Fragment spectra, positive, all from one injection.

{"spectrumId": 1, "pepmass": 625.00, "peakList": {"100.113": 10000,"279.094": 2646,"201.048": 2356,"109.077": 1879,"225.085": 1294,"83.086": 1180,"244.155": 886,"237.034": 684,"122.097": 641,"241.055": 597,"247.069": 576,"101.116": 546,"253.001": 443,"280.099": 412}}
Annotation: Likely inorganic or metal-containing ion. This scan alone may not settle the call. Elutes at 1.4 min.

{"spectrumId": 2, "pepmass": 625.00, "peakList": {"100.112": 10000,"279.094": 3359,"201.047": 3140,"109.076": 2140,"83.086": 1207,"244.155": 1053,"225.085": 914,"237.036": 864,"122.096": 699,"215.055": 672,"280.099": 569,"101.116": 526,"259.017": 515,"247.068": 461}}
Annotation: Likely inorganic or metal-containing ion. This scan alone may not settle the call. Elutes at 1.4 min.

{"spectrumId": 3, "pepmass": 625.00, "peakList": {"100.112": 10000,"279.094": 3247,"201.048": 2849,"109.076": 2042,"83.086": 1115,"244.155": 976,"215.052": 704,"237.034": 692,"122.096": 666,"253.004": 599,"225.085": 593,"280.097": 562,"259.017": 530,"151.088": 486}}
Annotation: Likely inorganic or metal-containing ion. This scan alone may not settle the call. Elutes at 1.4 min.

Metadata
Source given for the study: cover crops
This injection: material: root exudate; setting: hydroponic; method: UPLC T3 column, positive mode, Q-TOF DIA
Study: CoverCrop RootExudates LCMS/MS DIA
Accession: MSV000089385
